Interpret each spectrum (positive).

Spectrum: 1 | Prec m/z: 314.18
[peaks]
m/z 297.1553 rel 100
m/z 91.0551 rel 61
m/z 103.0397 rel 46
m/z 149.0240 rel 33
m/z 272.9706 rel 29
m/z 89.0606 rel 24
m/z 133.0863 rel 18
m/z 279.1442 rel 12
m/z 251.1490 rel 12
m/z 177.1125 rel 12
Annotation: Reads as magnesium adduct ion (MgC12H26N4O4+). Elutes at 259 s.

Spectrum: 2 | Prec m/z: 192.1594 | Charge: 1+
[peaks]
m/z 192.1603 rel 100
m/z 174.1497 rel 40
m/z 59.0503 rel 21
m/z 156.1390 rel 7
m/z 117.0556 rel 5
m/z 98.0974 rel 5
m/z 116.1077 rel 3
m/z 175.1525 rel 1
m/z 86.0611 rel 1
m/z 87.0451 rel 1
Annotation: Fragments with one fitting formula: 174.1497 C9H20NO2+, 116.1077 C6H14NO+. Elutes at 261 s.

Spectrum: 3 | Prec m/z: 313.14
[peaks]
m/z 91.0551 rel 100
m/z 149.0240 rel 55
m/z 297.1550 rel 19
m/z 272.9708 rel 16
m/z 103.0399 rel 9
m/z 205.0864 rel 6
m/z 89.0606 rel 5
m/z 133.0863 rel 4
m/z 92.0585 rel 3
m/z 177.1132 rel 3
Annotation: Fragments with one fitting formula: 103.0399 C4H7O3+, 91.0551 C7H7+. Possible markers: 91.0551 (benzyl or tropylium). Elutes at 263 s.

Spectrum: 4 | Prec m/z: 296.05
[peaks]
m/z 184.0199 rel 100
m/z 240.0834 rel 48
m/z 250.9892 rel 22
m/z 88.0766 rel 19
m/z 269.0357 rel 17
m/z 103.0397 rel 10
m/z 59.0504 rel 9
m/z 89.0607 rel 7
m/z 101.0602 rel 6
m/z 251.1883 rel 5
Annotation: Fragments with one fitting formula: 103.0397 C4H7O3+, 89.0607 C4H9O2+, 88.0766 C4H10NO+. Elutes at 264 s.

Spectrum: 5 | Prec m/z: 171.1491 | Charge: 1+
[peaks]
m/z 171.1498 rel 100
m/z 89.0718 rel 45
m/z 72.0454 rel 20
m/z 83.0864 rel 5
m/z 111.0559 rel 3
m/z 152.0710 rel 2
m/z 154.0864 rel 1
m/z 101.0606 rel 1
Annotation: Fragments with one fitting formula: 89.0718 C3H9N2O+, 83.0864 C6H11+. Elutes at 265 s.

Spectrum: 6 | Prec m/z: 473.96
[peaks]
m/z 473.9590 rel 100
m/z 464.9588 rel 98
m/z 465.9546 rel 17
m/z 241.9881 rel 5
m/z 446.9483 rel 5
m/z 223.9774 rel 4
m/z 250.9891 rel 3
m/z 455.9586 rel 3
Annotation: Likely inorganic or metal-containing ion. Elutes at 266 s.

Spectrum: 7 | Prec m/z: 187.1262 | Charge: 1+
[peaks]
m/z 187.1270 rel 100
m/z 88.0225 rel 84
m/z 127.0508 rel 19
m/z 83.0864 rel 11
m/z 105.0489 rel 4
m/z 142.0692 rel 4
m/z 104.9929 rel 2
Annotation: Fragments with one fitting formula: 83.0864 C6H11+. Elutes at 268 s.

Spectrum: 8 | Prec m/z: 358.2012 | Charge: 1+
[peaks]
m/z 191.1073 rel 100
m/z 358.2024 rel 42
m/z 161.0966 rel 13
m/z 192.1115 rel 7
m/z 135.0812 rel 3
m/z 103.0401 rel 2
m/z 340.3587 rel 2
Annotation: No confident match or formula. Elutes at 269 s.

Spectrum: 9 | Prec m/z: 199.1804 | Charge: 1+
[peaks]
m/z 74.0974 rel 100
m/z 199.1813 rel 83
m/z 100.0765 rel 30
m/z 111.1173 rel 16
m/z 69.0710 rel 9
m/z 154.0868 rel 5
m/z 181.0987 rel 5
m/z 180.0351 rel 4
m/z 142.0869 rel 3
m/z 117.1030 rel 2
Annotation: Fragments with one fitting formula: 111.1173 C8H15+, 100.0765 C5H10NO+. Elutes at 272 s.

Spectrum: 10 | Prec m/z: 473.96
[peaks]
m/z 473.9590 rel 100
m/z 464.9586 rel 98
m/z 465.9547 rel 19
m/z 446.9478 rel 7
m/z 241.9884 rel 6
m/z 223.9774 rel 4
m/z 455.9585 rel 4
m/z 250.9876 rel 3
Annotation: Likely inorganic or metal-containing ion. Elutes at 277 s.

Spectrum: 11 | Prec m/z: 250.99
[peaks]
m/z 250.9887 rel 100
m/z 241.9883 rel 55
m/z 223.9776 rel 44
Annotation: Likely inorganic or metal-containing ion. Elutes at 277 s.

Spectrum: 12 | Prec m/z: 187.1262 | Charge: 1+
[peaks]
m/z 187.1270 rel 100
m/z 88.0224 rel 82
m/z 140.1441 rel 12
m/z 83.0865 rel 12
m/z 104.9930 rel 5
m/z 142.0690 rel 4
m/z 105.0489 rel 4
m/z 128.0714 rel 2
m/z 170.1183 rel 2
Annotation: Fragments with one fitting formula: 140.1441 C9H18N+, 83.0865 C6H11+. Elutes at 279 s.

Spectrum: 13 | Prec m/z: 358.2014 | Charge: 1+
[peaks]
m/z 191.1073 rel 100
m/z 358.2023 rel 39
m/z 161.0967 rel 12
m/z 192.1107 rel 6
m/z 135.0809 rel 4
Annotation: No confident match or formula. Elutes at 280 s.

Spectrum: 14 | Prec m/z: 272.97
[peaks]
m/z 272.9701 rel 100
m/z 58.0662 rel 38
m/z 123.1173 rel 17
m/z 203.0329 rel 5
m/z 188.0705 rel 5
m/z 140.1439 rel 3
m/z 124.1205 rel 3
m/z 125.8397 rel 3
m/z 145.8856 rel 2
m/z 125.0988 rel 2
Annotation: Unknown. Elutes at 281 s.

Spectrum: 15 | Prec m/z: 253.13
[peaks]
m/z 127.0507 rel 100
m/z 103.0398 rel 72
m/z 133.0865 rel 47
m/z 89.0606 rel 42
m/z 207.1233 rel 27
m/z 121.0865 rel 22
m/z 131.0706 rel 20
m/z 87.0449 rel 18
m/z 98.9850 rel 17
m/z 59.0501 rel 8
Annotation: Fragments with one fitting formula: 133.0865 C6H13O3+, 131.0706 C6H11O3+, 127.0507 C5H7N2O2+, 121.0865 C5H13O3+, 103.0398 C4H7O3+, 89.0606 C4H9O2+, 87.0449 C4H7O2+. Possible markers: 133.0865 (polyethylene glycol unit), 89.0606 (polyethylene glycol unit). Elutes at 281 s.

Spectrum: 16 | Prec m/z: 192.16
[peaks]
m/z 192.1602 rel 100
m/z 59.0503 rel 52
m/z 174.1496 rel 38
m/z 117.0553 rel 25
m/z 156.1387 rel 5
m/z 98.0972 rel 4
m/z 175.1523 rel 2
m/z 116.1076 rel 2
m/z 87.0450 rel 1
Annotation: Fragments with one fitting formula: 174.1496 C9H20NO2+. Elutes at 282 s.

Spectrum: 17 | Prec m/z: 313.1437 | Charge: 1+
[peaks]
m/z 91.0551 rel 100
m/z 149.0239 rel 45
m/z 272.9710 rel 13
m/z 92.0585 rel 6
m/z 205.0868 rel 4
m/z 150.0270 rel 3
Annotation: Fragments with one fitting formula: 91.0551 C7H7+. Possible markers: 91.0551 (benzyl or tropylium). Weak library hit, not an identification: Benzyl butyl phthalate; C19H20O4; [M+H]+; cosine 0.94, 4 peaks. Elutes at 284 s.

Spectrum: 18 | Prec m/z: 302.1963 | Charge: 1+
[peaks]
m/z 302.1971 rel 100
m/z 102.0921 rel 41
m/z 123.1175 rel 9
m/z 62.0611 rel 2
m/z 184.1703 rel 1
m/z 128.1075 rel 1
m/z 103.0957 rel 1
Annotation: Fragments with one fitting formula: 123.1175 C9H15+, 102.0921 C5H12NO+. Elutes at 285 s.

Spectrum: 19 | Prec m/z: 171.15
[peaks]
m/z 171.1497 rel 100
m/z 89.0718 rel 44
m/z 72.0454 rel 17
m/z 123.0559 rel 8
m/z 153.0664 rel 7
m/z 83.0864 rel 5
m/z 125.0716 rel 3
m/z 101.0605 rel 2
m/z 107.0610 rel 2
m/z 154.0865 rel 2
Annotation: Fragments with one fitting formula: 89.0718 C3H9N2O+, 83.0864 C6H11+. Elutes at 287 s.

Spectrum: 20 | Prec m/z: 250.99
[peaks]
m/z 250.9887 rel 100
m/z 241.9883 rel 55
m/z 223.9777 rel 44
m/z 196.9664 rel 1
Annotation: Likely inorganic or metal-containing ion. Elutes at 288 s.

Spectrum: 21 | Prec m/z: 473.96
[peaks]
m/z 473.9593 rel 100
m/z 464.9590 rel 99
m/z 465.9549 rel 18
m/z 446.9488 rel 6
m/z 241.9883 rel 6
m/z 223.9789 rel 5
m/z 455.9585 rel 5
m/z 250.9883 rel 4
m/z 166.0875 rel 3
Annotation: Likely inorganic or metal-containing ion. Elutes at 288 s.

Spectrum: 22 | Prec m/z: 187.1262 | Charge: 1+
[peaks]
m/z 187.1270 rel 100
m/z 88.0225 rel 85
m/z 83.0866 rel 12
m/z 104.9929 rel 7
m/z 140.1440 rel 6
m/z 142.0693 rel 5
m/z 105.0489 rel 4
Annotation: Fragments with one fitting formula: 140.1440 C9H18N+. Elutes at 289 s.

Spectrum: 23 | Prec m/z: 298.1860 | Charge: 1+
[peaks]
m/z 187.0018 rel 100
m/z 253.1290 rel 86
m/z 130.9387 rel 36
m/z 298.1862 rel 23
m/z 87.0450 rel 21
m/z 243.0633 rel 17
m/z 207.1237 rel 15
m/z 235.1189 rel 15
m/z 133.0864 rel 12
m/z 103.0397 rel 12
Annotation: Fragments with one fitting formula: 133.0864 C6H13O3+, 87.0450 C4H7O2+. Elutes at 292 s.

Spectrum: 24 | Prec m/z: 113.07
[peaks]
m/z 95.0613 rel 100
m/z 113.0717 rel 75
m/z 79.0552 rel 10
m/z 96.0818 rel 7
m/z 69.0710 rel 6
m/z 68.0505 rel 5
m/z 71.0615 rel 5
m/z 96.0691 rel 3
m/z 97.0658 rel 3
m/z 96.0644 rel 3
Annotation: Fragments with one fitting formula: 95.0613 C5H7N2+. Elutes at 292 s.

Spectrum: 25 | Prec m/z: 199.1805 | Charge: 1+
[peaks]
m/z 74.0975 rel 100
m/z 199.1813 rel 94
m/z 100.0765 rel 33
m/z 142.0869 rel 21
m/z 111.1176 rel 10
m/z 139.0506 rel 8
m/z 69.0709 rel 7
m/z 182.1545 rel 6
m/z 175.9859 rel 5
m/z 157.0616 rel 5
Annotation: Fragments with one fitting formula: 111.1176 C8H15+, 100.0765 C5H10NO+. Elutes at 293 s.

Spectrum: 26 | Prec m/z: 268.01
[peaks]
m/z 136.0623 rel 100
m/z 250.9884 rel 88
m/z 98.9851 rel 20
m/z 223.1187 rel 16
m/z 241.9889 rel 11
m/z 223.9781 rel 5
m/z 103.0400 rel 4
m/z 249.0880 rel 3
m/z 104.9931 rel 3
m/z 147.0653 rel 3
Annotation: Likely inorganic or metal-containing ion. Elutes at 295 s.

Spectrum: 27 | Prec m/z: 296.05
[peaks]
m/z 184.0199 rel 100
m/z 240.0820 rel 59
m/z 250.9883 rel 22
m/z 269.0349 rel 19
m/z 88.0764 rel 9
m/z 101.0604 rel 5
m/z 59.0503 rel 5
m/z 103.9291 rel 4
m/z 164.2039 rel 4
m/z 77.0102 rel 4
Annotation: Fragments with one fitting formula: 88.0764 C4H10NO+. Elutes at 296 s.

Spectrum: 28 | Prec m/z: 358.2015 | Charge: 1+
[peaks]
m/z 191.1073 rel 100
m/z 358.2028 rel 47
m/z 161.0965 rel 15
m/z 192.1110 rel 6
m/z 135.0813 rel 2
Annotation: Not annotated. Elutes at 302 s.

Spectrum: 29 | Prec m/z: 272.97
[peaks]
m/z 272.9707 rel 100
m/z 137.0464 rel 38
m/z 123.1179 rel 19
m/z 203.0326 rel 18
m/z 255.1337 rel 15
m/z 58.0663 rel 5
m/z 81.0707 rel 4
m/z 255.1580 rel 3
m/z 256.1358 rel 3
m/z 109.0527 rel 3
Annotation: No confident match or formula. Elutes at 302 s.

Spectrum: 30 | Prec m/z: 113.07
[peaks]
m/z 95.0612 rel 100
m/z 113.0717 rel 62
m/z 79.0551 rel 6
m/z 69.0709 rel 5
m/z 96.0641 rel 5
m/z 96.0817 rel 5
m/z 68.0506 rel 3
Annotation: Fragments with one fitting formula: 95.0612 C5H7N2+. Elutes at 303 s.

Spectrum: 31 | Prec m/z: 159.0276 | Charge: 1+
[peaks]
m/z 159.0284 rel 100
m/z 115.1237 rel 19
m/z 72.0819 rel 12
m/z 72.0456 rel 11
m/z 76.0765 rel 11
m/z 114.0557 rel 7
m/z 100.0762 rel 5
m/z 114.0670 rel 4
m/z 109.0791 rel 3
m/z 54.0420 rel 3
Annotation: Unknown. Elutes at 303 s.

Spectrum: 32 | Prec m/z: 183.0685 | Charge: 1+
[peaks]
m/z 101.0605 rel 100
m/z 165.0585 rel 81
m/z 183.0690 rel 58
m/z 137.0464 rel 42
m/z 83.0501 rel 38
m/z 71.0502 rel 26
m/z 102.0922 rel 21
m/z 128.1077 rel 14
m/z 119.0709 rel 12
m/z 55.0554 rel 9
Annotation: Fragments with one fitting formula: 119.0709 C5H11O3+. Elutes at 304 s.

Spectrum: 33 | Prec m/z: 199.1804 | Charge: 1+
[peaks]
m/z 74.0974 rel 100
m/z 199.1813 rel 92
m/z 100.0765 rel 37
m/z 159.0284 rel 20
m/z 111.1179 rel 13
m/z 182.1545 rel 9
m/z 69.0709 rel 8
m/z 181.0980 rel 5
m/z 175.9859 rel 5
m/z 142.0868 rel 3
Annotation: Fragments with one fitting formula: 111.1179 C8H15+, 100.0765 C5H10NO+. Elutes at 305 s.

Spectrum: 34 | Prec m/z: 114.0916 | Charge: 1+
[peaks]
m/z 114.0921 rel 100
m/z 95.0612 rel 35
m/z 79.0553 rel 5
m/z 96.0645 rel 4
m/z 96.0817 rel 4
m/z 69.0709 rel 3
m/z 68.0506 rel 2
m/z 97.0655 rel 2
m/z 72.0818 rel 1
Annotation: Fragments with one fitting formula: 96.0817 C6H10N+. Elutes at 307 s.

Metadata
Organism: Avena barbata
MS platform: Q Exactive
Preparation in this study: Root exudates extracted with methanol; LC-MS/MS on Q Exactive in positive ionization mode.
Study design: Root exudates of hydroponically grown wild oat (Avena barbata) were profiled at four developmental stages. The design compares exudate metabolite profiles across growth time (3, 6, 9, 12 weeks) with four replicates each.
Sample: extract: methanol; method: positive mode, MS/MS, Q Exactive; time: 12 weeks; setting: hydroponic culture; material: root exudate
Title: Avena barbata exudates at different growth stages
Keywords: Plant exudates, LCMS, Avena
Repository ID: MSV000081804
